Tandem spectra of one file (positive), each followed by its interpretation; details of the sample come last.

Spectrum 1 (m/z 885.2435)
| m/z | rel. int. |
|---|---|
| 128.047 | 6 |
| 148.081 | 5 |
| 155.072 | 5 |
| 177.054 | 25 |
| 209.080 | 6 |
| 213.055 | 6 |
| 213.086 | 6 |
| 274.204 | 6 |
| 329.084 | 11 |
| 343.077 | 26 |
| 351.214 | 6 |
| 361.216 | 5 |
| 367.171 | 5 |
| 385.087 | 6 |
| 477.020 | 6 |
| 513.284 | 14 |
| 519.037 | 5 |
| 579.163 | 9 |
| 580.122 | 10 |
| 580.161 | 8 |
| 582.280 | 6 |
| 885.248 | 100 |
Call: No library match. Formula: undetermined. Fragments with one fitting formula: 155.072 C8H11O3+. It comes off at 281 s.

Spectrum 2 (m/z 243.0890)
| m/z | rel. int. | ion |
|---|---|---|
| 102.100 | 6 |  |
| 103.060 | 6 |  |
| 107.093 | 7 |  |
| 118.069 | 4 |  |
| 145.078 | 16 |  |
| 163.119 | 4 |  |
| 170.074 | 32 |  |
| 170.168 | 3 |  |
| 172.088 | 87 | C10H10N3+ loss of C2HNO2 |
| 173.090 | 17 |  |
| 190.099 | 6 |  |
| 197.082 | 4 | C11H9N4+ loss of CH2O2 |
| 198.068 | 53 | C11H8N3O+ loss of CH3NO |
| 198.150 | 4 |  |
| 198.186 | 7 |  |
| 199.072 | 10 |  |
| 200.083 | 16 | C11H10N3O+ loss of HNCO |
| 216.078 | 100 | C11H10N3O2+ loss of HCN |
| 217.082 | 20 |  |
| 218.092 | 6 |  |
| 243.089 | 60 | C12H11N4O2+ precursor |
Call: Likely lumichrome, Cc1cc2nc3[nH]c(=O)[nH]c(=O)c3nc2cc1C (C12H10N4O2, [M+H]+). Class: Pteridines and derivatives. (p = 0.86). It comes off at 200 s.
Ranked candidates for C12H10N4O2 [M+H]+: lumichrome, Cc1cc2nc3[nH]c(=O)[nH]c(=O)c3nc2cc1C 0.86; something else 0.14

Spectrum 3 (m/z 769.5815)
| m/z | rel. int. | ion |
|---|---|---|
| 120.974 | 5 |  |
| 135.120 | 6 |  |
| 145.105 | 5 |  |
| 147.116 | 6 |  |
| 150.141 | 4 |  |
| 159.110 | 4 |  |
| 164.012 | 5 | C4H7NO4P+ |
| 184.075 | 100 | C5H15NO4P+ |
| 185.073 | 8 |  |
| 345.151 | 5 |  |
| 457.294 | 4 |  |
| 461.279 | 4 | C22H42N2O6P+ |
| 569.383 | 4 |  |
| 604.522 | 5 |  |
| 626.526 | 5 |  |
| 629.557 | 9 |  |
| 639.443 | 75 | C36H64O7P+ |
| 640.448 | 33 |  |
| 641.442 | 8 |  |
| 751.573 | 5 |  |
| 767.537 | 6 |  |
| 769.591 | 18 | C43H82N2O7P+ precursor |
Call: Likely the lipid SM 38:4;O3 (C43H81N2O7P, [M+H]+). (p = 0.75). It comes off at 538 s.

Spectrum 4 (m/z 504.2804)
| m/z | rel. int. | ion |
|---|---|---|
| 101.079 | 6 |  |
| 126.097 | 6 |  |
| 136.077 | 11 | C8H10NO+ |
| 136.100 | 6 |  |
| 141.067 | 7 | C6H9N2O2+ |
| 155.089 | 6 |  |
| 169.135 | 11 | C9H17N2O+ |
| 178.050 | 6 | C9H8NO3+ |
| 196.145 | 23 | C10H18N3O+ |
| 197.130 | 28 | C10H17N2O2+ |
| 214.159 | 29 | C15H20N+ |
| 215.163 | 9 |  |
| 224.116 | 5 | C9H14N5O2+ |
| 224.137 | 8 | C6H18N5O4+ |
| 226.093 | 7 | C8H12N5O3+ |
| 227.098 | 6 |  |
| 247.089 | 6 | C16H11N2O+ |
| 263.139 | 100 |  |
| 264.143 | 12 |  |
| 319.150 | 11 | C11H21N5O6+• |
| 334.125 | 6 |  |
| 357.158 | 6 | C18H21N4O4+ |
Call: Tentative composition C25H38N5O6+. (p = 0.82). It comes off at 202 s.

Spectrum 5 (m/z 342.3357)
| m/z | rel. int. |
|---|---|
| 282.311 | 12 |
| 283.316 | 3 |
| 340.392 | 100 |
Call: Tentative composition C21H44NO2+. Much of the strong signal is not assigned to this ion. It comes off at 542 s.

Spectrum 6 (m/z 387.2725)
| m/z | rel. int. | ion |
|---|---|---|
| 99.085 | 3 |  |
| 120.082 | 4 | C8H10N+ |
| 161.133 | 4 |  |
| 163.115 | 5 |  |
| 173.096 | 6 | C12H13O+ |
| 177.091 | 6 |  |
| 178.120 | 16 | C9H17NNaO+ |
| 179.124 | 6 |  |
| 187.077 | 6 | C12H11O2+ |
| 196.127 | 6 |  |
| 202.113 | 4 |  |
| 205.133 | 100 | C10H18N2NaO+ |
| 206.133 | 17 | C13H18O2+• |
| 225.127 | 3 |  |
| 227.144 | 5 |  |
| 229.066 | 4 |  |
| 229.170 | 3 |  |
| 243.147 | 4 |  |
| 265.161 | 4 |  |
| 268.101 | 6 |  |
| 285.185 | 4 | C17H26NaO2+ |
| 303.180 | 4 |  |
Call: Ion formula C20H36N4NaO2+; adduct and structure open. This scan alone may not settle the call. (p = 0.96). It comes off at 210 s.

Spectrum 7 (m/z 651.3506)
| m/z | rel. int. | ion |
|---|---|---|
| 120.083 | 10 |  |
| 135.086 | 8 |  |
| 161.140 | 8 | C6H17N4O+ |
| 203.121 | 19 |  |
| 213.119 | 12 |  |
| 230.133 | 30 |  |
| 231.113 | 48 | C13H15N2O2+ |
| 248.140 | 81 | C13H18N3O2+ |
| 249.147 | 14 |  |
| 258.124 | 34 |  |
| 259.111 | 18 |  |
| 263.140 | 100 | C14H19N2O3+ |
| 264.140 | 31 | C18H18NO+ |
| 276.135 | 55 | C14H18N3O3+ |
| 277.142 | 23 |  |
| 279.134 | 9 |  |
| 281.180 | 11 | C19H23NO+• |
| 372.197 | 14 | C25H26NO2+ |
| 389.218 | 29 |  |
| 391.215 | 10 |  |
| 407.091 | 7 | C21H15N2O7+ |
| 622.028 | 8 |  |
Call: Likely formula C34H46N6O7 ([M+H]+, ion C34H47N6O7+). Class: Polypeptides. This scan alone may not settle the call. (p = 0.86). It comes off at 233 s.

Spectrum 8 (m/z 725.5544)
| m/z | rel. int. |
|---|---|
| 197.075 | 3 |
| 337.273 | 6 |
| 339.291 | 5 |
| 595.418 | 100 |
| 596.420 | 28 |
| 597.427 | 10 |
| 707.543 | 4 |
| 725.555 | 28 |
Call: Tentative composition C42H77O9+. Another ion of the same compound would help confirm this. It comes off at 540 s.

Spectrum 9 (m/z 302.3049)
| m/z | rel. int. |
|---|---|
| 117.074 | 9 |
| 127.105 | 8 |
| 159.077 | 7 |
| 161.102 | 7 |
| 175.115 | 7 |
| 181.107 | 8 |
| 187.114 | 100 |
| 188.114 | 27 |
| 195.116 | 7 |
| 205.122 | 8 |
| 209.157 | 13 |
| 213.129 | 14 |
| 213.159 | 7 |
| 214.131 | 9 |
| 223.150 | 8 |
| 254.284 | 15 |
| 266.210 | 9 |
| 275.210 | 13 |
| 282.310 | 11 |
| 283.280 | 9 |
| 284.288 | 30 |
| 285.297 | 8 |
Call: Tentative composition C18H40NO2+. Much of the strong signal is not assigned to this ion. It comes off at 355 s.

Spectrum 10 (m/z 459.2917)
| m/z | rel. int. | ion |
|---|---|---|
| 275.111 | 100 | C10H20NaO7+ |
| 276.112 | 12 |  |
| 383.282 | 6 | C22H39O5+ loss of H5NaO3 |
| 401.289 | 3 |  |
| 441.282 | 83 | C22H42NaO7+ loss of H2O |
| 442.284 | 19 |  |
| 459.291 | 46 | C22H44NaO8+ precursor |
Call: Likely formula C22H44O8 ([M+Na]+, ion C22H44NaO8+). (p = 0.84). It comes off at 297 s.

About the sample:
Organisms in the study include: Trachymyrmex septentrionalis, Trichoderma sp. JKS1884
Acquired on: maXis
Time: day 4
Material: fungus garden
Extract: dichloromethane:methanol 2:1
Treatment: PBS control
Project: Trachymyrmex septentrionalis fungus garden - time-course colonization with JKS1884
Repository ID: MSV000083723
